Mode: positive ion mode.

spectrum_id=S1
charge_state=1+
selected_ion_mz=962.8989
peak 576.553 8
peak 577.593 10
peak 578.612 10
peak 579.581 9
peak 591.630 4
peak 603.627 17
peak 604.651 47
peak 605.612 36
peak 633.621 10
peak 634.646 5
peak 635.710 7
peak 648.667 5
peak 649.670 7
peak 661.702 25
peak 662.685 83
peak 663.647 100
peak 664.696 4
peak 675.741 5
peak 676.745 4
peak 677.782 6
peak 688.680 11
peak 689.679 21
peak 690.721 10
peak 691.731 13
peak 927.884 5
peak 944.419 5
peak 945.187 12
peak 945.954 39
Best ion formula, uncertain: C61H118NO6+. What was isolated is the M+2 isotope of that ion. Elutes at 30.4 min.

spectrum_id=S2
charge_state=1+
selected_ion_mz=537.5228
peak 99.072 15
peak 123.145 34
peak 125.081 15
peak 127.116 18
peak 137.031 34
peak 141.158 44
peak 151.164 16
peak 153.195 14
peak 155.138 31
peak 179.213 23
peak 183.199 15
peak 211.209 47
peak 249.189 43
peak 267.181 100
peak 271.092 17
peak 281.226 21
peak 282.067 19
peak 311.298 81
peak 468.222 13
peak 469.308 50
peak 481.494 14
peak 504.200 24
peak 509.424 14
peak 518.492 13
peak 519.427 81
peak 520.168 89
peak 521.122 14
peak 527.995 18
Low-mass fragments fit 125.081 C5H9N4+. No confident formula. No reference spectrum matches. Elutes at 30.5 min.

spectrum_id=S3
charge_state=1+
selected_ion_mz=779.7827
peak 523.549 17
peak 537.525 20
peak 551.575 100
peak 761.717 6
Best ion formula, uncertain: C51H103O4+. Elutes at 30.6 min.
Peak assignments: 551.575 = C37H75O2+ | 537.525 = C35H69O3+

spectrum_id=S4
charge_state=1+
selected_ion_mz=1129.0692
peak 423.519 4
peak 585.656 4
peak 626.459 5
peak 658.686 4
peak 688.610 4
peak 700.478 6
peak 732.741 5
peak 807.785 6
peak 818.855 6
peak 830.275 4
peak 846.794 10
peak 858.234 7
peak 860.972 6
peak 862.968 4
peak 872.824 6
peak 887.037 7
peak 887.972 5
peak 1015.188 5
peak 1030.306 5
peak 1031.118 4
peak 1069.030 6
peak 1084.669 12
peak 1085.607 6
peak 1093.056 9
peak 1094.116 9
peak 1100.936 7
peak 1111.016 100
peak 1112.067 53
Best ion formula, uncertain: C73H140NO6+. What was isolated is the M+2 isotope of that ion. Elutes at 30.6 min.

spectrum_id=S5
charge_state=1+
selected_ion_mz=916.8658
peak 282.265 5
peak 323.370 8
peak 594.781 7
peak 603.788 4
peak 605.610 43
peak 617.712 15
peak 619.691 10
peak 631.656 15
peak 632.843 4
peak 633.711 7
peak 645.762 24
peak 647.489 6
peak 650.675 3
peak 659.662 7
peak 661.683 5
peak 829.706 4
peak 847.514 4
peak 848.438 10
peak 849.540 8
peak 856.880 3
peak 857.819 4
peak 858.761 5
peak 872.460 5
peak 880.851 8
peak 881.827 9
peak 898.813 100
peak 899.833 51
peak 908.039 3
Best ion formula, uncertain: C59H114NO5+. A better scan would help confirm this. Elutes at 30.7 min.

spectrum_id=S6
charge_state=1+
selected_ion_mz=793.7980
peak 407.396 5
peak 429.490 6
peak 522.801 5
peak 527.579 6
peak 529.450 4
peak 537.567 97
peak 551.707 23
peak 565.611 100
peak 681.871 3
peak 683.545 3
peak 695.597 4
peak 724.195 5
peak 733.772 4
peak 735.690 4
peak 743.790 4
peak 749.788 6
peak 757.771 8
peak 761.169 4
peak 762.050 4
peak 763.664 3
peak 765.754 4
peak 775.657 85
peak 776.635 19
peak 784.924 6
Best ion formula, uncertain: C52H105O4+. A better scan would help confirm this. Elutes at 30.8 min.

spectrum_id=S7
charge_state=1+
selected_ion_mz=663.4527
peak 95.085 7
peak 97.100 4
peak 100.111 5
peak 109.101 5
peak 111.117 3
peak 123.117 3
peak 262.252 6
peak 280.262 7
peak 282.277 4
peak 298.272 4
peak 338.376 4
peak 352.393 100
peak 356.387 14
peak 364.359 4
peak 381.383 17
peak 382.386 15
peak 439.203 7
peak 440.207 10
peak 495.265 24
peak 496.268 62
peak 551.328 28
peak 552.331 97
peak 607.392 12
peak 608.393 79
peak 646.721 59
Composition C42H64O4P+; not identified further. Some main peaks are unassigned, so the spectrum may be mixed. Elutes at 30.8 min.

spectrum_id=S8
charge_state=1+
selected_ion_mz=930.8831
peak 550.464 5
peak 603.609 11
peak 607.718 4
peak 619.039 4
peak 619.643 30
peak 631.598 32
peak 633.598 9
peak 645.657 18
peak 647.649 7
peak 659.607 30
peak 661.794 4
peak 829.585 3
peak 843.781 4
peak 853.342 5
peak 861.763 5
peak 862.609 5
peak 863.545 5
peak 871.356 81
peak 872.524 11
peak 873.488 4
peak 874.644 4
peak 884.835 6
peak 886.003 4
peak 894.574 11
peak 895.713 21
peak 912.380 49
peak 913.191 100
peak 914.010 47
Best ion formula, uncertain: C60H116NO5+. A better scan would help confirm this. Elutes at 30.9 min.

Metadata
Source given for the study: soil microbial community
Mass spectrometer: LTQ Orbitrap Velos Pro
Preparation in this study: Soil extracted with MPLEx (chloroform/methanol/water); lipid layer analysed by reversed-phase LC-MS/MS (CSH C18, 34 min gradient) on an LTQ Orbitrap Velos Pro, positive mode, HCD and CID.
Run details: treatment: dry soil, no rewetting; material: arid grassland soil; time: 0 min after wet-up; method: LC-MS/MS positive mode, reversed-phase lipidomics
Title: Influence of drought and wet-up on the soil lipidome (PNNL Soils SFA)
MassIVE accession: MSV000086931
